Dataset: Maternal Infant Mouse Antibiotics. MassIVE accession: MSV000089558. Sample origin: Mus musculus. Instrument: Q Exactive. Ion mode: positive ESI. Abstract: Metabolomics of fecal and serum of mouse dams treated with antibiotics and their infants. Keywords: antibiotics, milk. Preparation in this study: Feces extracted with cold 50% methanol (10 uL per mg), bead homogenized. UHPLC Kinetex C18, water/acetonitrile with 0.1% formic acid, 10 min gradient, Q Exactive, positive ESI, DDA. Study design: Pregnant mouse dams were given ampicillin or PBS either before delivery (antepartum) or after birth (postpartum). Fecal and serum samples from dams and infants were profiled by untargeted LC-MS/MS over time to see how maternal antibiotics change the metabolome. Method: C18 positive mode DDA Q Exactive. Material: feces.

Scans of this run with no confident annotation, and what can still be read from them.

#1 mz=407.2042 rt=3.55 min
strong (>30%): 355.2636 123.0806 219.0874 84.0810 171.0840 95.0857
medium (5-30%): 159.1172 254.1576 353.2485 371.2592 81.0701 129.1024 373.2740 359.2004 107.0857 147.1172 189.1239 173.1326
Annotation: C18H35N2O4S2+; most likely C18H34N2O4S2 as [M+H]+. No structure assigned. (p = 0.74).
Peaks:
  81.0701 C6H9+
  84.0810 C5H10N+
  95.0857 C7H11+
  107.0857 C8H11+
  123.0806 C8H11O+
  129.1024 C6H13N2O+
  147.1172 C11H15+
  159.1172 C12H15+
  171.0840 C9H15OS+
  173.1326 C13H17+
  189.1239 C8H17N2O3+
  219.0874 C10H19OS2+ loss of C8H16N2O3
  254.1576 C14H24NOS+ loss of C4H11NO3S
  359.2004 C17H31N2O4S+ loss of CH4S

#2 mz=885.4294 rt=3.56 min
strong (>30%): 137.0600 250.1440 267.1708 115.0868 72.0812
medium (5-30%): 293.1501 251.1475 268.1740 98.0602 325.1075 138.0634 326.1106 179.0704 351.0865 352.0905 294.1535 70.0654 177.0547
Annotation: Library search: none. No formula scored well. By mass alone: 137.0600 C8H9O2+, 115.0868 C5H11N2O+, 98.0602 C5H8NO+, 72.0812 C4H10N+, 70.0654 C4H8N+.

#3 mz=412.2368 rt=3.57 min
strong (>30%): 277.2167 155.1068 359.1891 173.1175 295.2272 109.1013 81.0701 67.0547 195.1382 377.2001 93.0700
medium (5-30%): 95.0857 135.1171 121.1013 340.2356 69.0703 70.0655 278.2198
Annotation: Tentative composition C18H38NO7S+. Another ion of the same compound would help confirm this. (p = 0.85).
Peaks:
  67.0547 C5H7+
  69.0703 C5H9+
  70.0655 C4H8N+
  81.0701 C6H9+
  93.0700 C7H9+
  95.0857 C7H11+
  109.1013 C8H13+
  121.1013 C9H13+
  135.1171 C10H15+
  155.1068 C9H15O2+
  173.1175 C9H17O3+
  195.1382 C12H19O2+
  359.1891 C18H31O5S+ loss of 2 H2O + NH3
  377.2001 C18H33O6S+ loss of H2O + NH3

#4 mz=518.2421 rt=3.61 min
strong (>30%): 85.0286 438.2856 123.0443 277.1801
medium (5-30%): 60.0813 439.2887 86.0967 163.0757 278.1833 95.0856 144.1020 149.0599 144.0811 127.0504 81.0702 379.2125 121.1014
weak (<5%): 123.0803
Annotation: C24H40NO9S+; most likely C24H39NO9S as [M+H]+. No structure assigned. Likely class: Fatty Acyls. (p = 0.88).
Candidates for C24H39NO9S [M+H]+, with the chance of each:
  0.16 C[N+](C)(C)CC(CC(=O)[O-])OC(=O)CCCCCCCCCCc1cc(O)cc(OS(=O)(=O)O)c1 (in silico)
  0.84 other
Peaks:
  60.0813 C3H10N+
  81.0702 C6H9+
  85.0286 C4H5O2+
  86.0967 C5H12N+
  95.0856 C7H11+
  121.1014 C9H13+
  123.0443 C7H7O2+
  123.0803 C8H11O+
  144.0811 C10H10N+
  144.1020 C7H14NO2+
  149.0599 C9H9O2+
  163.0757 C10H11O2+
  277.1801 C17H25O3+
  379.2125 C21H31O6+ loss of C3H9NO3S
  438.2856 C24H40NO6+ loss of SO3

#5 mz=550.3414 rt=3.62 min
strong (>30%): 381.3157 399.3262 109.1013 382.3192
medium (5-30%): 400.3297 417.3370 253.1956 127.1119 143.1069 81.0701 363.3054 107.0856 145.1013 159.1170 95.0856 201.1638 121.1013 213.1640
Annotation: C27H52NO8S+; most likely C27H48O8S as [M+NH4]+. No structure assigned. Likely class: Steroids and steroid derivatives. (p = 0.94).
Candidates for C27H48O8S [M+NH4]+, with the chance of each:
  0.14 CC(CCCC(C)(O)COS(=O)(=O)O)C1CCC2C3C(O)CC4CC(O)CCC4(C)C3CC(O)C12C
  0.06 5b-Cyprinol sulfate, CC(CCCC(CO)COS(=O)(=O)O)C1CCC2C3C(O)CC4CC(O)CCC4(C)C3CC(O)C12C
  0.03 CC(CO)C(CCC(C)C1CCC2C3C(O)CC4CC(O)CCC4(C)C3CC(O)C12C)OS(=O)(=O)O (in silico)
  0.77 other
Peaks:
  81.0701 C6H9+
  95.0856 C7H11+
  107.0856 C8H11+
  109.1013 C8H13+
  121.1013 C9H13+
  127.1119 C8H15O+
  143.1069 C8H15O2+
  145.1013 C11H13+
  159.1170 C12H15+
  201.1638 C15H21+
  213.1640 C16H21+
  253.1956 C19H25+

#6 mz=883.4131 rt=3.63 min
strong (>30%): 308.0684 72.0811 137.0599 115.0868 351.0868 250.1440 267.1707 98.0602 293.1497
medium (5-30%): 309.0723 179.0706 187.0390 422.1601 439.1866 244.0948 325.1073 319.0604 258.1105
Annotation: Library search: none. No formula scored well. By mass alone: 137.0599 C8H9O2+, 115.0868 C5H11N2O+, 98.0602 C5H8NO+, 72.0811 C4H10N+.

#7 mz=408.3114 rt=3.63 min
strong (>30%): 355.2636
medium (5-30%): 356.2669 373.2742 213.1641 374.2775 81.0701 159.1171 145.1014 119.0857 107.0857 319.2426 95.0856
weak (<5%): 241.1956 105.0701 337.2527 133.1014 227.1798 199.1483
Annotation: [M+NH4]+ of C24H38O4; a weak lead is 7alpha-hydroxy-3-oxo-5beta-cholan-24-oate, CC(CCC(=O)O)C1CCC2C3C(O)CC4CC(=O)CCC4(C)C3CCC12C or something close to it. Likely class: Steroids and steroid derivatives. (p = 0.68).
Candidates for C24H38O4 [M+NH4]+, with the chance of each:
  0.30 Apocholic acid, CC(CCC(=O)O)C1CCC2=C3CCC4CC(O)CCC4(C)C3CC(O)C21C
  0.12 7alpha-hydroxy-3-oxo-5beta-cholan-24-oate, CC(CCC(=O)O)C1CCC2C3C(O)CC4CC(=O)CCC4(C)C3CCC12C
  0.58 other
Peaks:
  81.0701 C6H9+
  95.0856 C7H11+
  105.0701 C8H9+
  107.0857 C8H11+
  119.0857 C9H11+
  133.1014 C10H13+
  145.1014 C11H13+
  159.1171 C12H15+
  199.1483 C15H19+
  213.1641 C16H21+ loss of C8H21NO4
  319.2426 C24H31+ loss of H11NO4
  337.2527 C24H33O+ loss of H9NO3
  355.2636 C24H35O2+ loss of 2 H2O + NH3
  373.2742 C24H37O3+ loss of H2O + NH3

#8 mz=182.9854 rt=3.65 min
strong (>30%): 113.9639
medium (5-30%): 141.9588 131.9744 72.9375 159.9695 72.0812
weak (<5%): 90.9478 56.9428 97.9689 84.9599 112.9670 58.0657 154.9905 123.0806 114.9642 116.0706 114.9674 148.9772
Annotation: Reads as inorganic or metal-containing ion. (p = 0.80)

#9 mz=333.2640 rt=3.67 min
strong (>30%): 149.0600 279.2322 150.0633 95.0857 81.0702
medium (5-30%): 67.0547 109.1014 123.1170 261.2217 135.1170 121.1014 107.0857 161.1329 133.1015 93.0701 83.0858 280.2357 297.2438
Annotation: C18H37O5+; most likely C18H36O5 as [M+H]+. No structure assigned. (p = 0.96).
Peaks:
  67.0547 C5H7+
  81.0702 C6H9+
  83.0858 C6H11+
  93.0701 C7H9+
  95.0857 C7H11+
  107.0857 C8H11+
  109.1014 C8H13+
  121.1014 C9H13+
  123.1170 C9H15+
  133.1015 C10H13+
  135.1170 C10H15+ loss of C8H22O5
  161.1329 C12H17+ loss of C6H20O5
  261.2217 C18H29O+ loss of H8O4
  279.2322 C18H31O2+ loss of 3 H2O
  297.2438 C18H33O3+ loss of 2 H2O

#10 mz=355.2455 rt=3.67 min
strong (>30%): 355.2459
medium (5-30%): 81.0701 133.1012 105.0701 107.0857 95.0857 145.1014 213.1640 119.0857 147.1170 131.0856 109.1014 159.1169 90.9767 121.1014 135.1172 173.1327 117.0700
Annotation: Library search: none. No formula scored well. By mass alone: 173.1327 C13H17+, 159.1169 C12H15+, 147.1170 C11H15+, 145.1014 C11H13+, 135.1172 C10H15+, 133.1012 C10H13+, 131.0856 C10H11+, 121.1014 C9H13+, 119.0857 C9H11+, 117.0700 C9H9+, 109.1014 C8H13+, 107.0857 C8H11+, 105.0701 C8H9+, 95.0857 C7H11+, 81.0701 C6H9+.

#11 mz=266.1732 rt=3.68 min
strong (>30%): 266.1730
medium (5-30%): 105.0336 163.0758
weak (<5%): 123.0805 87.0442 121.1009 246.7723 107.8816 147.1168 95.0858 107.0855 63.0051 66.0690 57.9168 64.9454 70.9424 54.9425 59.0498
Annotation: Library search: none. No formula scored well. By mass alone: 147.1168 C11H15+, 121.1009 C9H13+, 107.0855 C8H11+, 95.0858 C7H11+, 87.0442 C4H7O2+, 59.0498 C3H7O+.

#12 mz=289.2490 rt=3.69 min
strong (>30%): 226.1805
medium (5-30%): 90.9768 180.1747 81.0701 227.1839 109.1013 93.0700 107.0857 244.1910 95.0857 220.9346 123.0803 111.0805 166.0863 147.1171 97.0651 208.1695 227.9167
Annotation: Tentative composition C15H33N2O3+. (p = 0.51).
Candidates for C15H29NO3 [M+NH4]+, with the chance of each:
  0.04 CCNC(=O)CCCCCCCCCCCC(=O)O (in silico)
  0.04 Gly-C13:0, CCCCCCCCCCCCC(=O)NCC(=O)O
  0.03 CN(C)C(=O)CCCCCCCCCCCC(=O)O (in silico)
  0.89 other
Peaks:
  81.0701 C6H9+
  93.0700 C7H9+ loss of C8H24N2O3
  95.0857 C7H11+ loss of C8H22N2O3
  97.0651 C6H9O+ loss of C9H24N2O2
  107.0857 C8H11+ loss of C7H22N2O3
  109.1013 C8H13+ loss of C7H20N2O3
  111.0805 C7H11O+ loss of C8H22N2O2
  123.0803 C8H11O+ loss of C7H22N2O2
  147.1171 C11H15+ loss of C4H18N2O3
  180.1747 C12H22N+ loss of C3H11NO3
  208.1695 C13H22NO+ loss of C2H11NO2
  226.1805 C13H24NO2+ loss of C2H9NO
  244.1910 C13H26NO3+ loss of C2H7N

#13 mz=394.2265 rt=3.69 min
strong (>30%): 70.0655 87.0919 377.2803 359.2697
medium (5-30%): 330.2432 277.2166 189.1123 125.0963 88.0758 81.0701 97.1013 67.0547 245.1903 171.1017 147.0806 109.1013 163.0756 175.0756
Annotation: Ion formula C18H36NO6S+; adduct and structure open. A better scan would help confirm this. (p = 0.95).
Peaks:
  67.0547 C5H7+
  81.0701 C6H9+
  97.1013 C7H13+
  109.1013 C8H13+
  125.0963 C8H13O+
  147.0806 C10H11O+
  163.0756 C10H11O2+
  171.1017 C9H15O3+
  175.0756 C11H11O2+
  189.1123 C9H17O4+
  245.1903 C17H25O+ loss of CH11NO5S

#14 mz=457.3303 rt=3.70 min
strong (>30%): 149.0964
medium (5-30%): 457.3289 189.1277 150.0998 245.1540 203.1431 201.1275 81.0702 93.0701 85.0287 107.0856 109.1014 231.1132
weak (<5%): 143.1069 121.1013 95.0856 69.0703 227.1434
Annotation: Tentative composition C29H45O4+. (p = 0.78).
Peaks:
  69.0703 C5H9+
  81.0702 C6H9+
  85.0287 C4H5O2+
  93.0701 C7H9+
  95.0856 C7H11+
  107.0856 C8H11+
  109.1014 C8H13+
  121.1013 C9H13+
  143.1069 C8H15O2+
  149.0964 C10H13O+
  189.1277 C13H17O+
  201.1275 C14H17O+
  203.1431 C14H19O+
  227.1434 C16H19O+
  245.1540 C16H21O2+
  457.3289 precursor

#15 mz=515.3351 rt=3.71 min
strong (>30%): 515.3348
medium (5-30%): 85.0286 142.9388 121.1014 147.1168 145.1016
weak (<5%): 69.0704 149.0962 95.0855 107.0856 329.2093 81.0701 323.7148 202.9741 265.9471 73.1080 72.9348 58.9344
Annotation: C29H48NaO6+; most likely C29H48O6 as [M+Na]+. No structure assigned. Another ion of the same compound would help confirm this. (p = 0.72).
Peaks:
  69.0704 C5H9+
  81.0701 C6H9+
  85.0286 C4H5O2+
  95.0855 C7H11+
  107.0856 C8H11+
  121.1014 C9H13+
  145.1016 C11H13+
  147.1168 C11H15+
  149.0962 C10H13O+
  329.2093 C19H30NaO3+ loss of C10H18O3
  515.3348 precursor

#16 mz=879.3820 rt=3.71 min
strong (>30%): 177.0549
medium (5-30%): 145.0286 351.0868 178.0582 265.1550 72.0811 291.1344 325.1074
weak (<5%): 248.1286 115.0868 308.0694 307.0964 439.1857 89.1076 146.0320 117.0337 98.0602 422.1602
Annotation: Tentative composition C48H55N4O12+. (p = 0.89).
Peaks:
  72.0811 C4H10N+
  115.0868 C5H11N2O+
  145.0286 C9H5O2+
  177.0549 C10H9O3+
  248.1286 C14H18NO3+
  265.1550 C14H21N2O3+
  291.1344 C15H19N2O4+
  325.1074 C19H17O5+
  351.0868 C20H15O6+

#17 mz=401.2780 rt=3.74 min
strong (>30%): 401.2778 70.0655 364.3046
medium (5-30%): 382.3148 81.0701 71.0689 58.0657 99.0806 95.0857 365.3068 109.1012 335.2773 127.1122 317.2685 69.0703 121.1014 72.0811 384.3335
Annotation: C22H38N2NaO3+; most likely C22H38N2O3 as [M+Na]+. No structure assigned. Another ion of the same compound would help confirm this. (p = 0.78).
Peaks:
  58.0657 C3H8N+
  69.0703 C5H9+
  70.0655 C4H8N+
  72.0811 C4H10N+
  81.0701 C6H9+
  95.0857 C7H11+
  99.0806 C6H11O+
  109.1012 C8H13+
  121.1014 C9H13+
  127.1122 C8H15O+
  401.2778 precursor

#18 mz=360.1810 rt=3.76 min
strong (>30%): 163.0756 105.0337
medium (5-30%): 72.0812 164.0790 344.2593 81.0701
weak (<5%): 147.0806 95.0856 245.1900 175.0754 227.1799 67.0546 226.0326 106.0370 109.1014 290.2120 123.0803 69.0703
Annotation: Tentatively Di(propylene glycol) dibenzoate, CC(COCC(C)OC(=O)c1ccccc1)OC(=O)c1ccccc1 (C20H22O5, [M+NH4]+). Likely class: Benzene and substituted derivatives. (p = 0.59).
Candidates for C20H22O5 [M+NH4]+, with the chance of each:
  0.59 Di(propylene glycol) dibenzoate, CC(COCC(C)OC(=O)c1ccccc1)OC(=O)c1ccccc1
  0.14 2-(2-benzoyloxypropoxy)propyl benzoate, CC(COC(=O)c1ccccc1)OCC(C)OC(=O)c1ccccc1
  0.06 2-(1-benzoyloxypropan-2-yloxy)propyl benzoate, CC(COC(=O)c1ccccc1)OC(C)COC(=O)c1ccccc1
  0.04 3-(3-benzoyloxypropoxy)propyl benzoate, O=C(OCCCOCCCOC(=O)c1ccccc1)c1ccccc1
  0.17 other
Peaks:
  81.0701 C6H9+
  95.0856 C7H11+
  105.0337 C7H5O+
  147.0806 C10H11O+
  163.0756 C10H11O2+ loss of C10H15NO3
  245.1900 C17H25O+ loss of C3HNO4

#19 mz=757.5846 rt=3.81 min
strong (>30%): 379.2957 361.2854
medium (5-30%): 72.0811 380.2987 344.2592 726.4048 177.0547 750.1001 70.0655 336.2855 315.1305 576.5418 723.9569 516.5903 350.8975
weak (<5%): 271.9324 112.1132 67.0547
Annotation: Tentative composition C44H77N4O6+. (p = 0.70).
Peaks:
  67.0547 C5H7+
  70.0655 C4H8N+
  72.0811 C4H10N+
  112.1132 C7H14N+
  177.0547 C10H9O3+
  315.1305 C12H19N4O6+
  336.2855 C16H38N3O4+
  344.2592 C22H34NO2+
  361.2854 C22H37N2O2+
  379.2957 C22H39N2O3+

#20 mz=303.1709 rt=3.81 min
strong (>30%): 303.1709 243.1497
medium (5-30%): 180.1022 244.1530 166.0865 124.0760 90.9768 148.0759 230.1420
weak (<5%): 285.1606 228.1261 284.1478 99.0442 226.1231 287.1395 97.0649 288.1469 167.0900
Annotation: [M+H]+ of C17H22N2O3; a weak lead is CCC1=C(C)C(=O)NC1=Cc1[nH]c(C)c(CCC(=O)O)c1C or something close to it. (p = 0.51).
Candidates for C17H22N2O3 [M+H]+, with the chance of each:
  0.29 CCC1=C(C)C(=O)NC1=Cc1[nH]c(C)c(CCC(=O)O)c1C
  0.05 CCC1=C(CC)C(=Cc2[nH]cc(CCC(=O)O)c2C)NC1=O
  0.04 CCC1=C(C)C(=O)NC1=Cc1cc(C)c(CCCC(=O)O)[nH]1
  0.62 other
Peaks:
  124.0760 C7H10NO+ loss of C10H13NO2
  148.0759 C9H10NO+ loss of C8H13NO2
  166.0865 C9H12NO2+ loss of C8H11NO
  180.1022 C10H14NO2+ loss of C7H9NO
  243.1497 C15H19N2O+ loss of C2H4O2
  285.1606 C17H21N2O2+ loss of H2O
  303.1709 precursor

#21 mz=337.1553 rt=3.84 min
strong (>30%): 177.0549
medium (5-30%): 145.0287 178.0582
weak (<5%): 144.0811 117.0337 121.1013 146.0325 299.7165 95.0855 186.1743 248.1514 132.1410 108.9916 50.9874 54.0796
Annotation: Likely COc1cc(C=CC(=O)NCCc2c[nH]c3ccccc23)ccc1O (C20H20N2O3, [M+H]+). (p = 0.76).
Candidates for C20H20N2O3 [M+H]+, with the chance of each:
  0.76 COc1cc(C=CC(=O)NCCc2c[nH]c3ccccc23)ccc1O
  0.24 other
Peaks:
  145.0287 C9H5O2+ loss of C11H16N2O
  177.0549 C10H9O3+ feruloyl acylium

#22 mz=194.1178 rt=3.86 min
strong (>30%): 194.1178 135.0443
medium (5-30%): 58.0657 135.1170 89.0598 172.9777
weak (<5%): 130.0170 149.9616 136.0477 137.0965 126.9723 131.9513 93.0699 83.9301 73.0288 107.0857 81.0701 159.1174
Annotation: Tentative composition C11H16NO2+. (p = 0.66).
Candidates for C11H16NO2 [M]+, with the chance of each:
  0.36 (3-carboxyphenyl)methyl-trimethylazanium, C[N+](C)(C)Cc1cccc(C(=O)O)c1
  0.05 (4-carboxyphenyl)methyl-trimethylazanium, C[N+](C)(C)Cc1ccc(C(=O)O)cc1
  0.59 other
Peaks:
  58.0657 C3H8N+ loss of C8H8O2
  73.0288 C3H5O2+ loss of C8H11N
  81.0701 C6H9+ loss of C5H7NO2
  93.0699 C7H9+ loss of C4H7NO2
  107.0857 C8H11+ loss of C3H5NO2
  135.0443 C8H7O2+ loss of C3H9N
  135.1170 C10H15+ loss of CHNO2
  137.0965 C9H13O+ loss of C2H3NO
  194.1178 precursor

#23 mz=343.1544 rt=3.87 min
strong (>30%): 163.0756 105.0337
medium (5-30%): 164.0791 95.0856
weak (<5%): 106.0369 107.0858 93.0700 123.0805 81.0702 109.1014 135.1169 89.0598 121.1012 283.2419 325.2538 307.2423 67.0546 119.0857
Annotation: Tentatively Di(propylene glycol) dibenzoate, CC(COCC(C)OC(=O)c1ccccc1)OC(=O)c1ccccc1 (C20H22O5, [M+H]+). Likely class: Benzene and substituted derivatives. (p = 0.59).
Candidates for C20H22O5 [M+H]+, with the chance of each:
  0.59 Di(propylene glycol) dibenzoate, CC(COCC(C)OC(=O)c1ccccc1)OC(=O)c1ccccc1
  0.11 2-(2-benzoyloxypropoxy)propyl benzoate, CC(COC(=O)c1ccccc1)OCC(C)OC(=O)c1ccccc1
  0.10 3-(3-benzoyloxypropoxy)propyl benzoate, O=C(OCCCOCCCOC(=O)c1ccccc1)c1ccccc1
  0.09 2-(1-benzoyloxypropan-2-yloxy)propyl benzoate, CC(COC(=O)c1ccccc1)OC(C)COC(=O)c1ccccc1
  0.11 other
Peaks:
  95.0856 C7H11+
  105.0337 C7H5O+
  107.0858 C8H11+
  163.0756 C10H11O2+ loss of C10H12O3

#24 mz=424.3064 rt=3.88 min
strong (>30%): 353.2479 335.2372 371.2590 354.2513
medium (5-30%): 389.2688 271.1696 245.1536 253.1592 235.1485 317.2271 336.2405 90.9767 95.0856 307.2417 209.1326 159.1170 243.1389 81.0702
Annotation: Tentatively 7-Ketodeoxycholic acid, CC(CCC(=O)O)C1CCC2C3C(=O)CC4CC(O)CCC4(C)C3CC(O)C12C (C24H38O5, [M+NH4]+). Likely class: Steroids and steroid derivatives. (p = 0.65).
Candidates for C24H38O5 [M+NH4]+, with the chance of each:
  0.65 7-Ketodeoxycholic acid, CC(CCC(=O)O)C1CCC2C3C(=O)CC4CC(O)CCC4(C)C3CC(O)C12C
  0.35 other
Peaks:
  81.0702 C6H9+
  95.0856 C7H11+
  159.1170 C12H15+
  209.1326 C16H17+
  307.2417 C23H31+ loss of CH11NO5
  335.2372 C24H31O+ loss of H11NO4
  353.2479 C24H33O2+ loss of H9NO3
  371.2590 C24H35O3+ loss of 2 H2O + NH3
  389.2688 C24H37O4+ loss of H2O + NH3

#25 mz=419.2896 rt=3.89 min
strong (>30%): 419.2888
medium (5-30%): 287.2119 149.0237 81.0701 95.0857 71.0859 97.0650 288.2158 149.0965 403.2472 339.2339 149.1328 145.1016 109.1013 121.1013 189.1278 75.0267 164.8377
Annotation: Tentative composition C22H40N2NaO4+. Another ion of the same compound would help confirm this. (p = 0.77).
Peaks:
  71.0859 C5H11+
  81.0701 C6H9+
  95.0857 C7H11+
  97.0650 C6H9O+
  109.1013 C8H13+
  121.1013 C9H13+
  145.1016 C11H13+
  149.0237 C8H5O3+
  149.0965 C10H13O+
  149.1328 C11H17+
  189.1278 C13H17O+
  419.2888 precursor
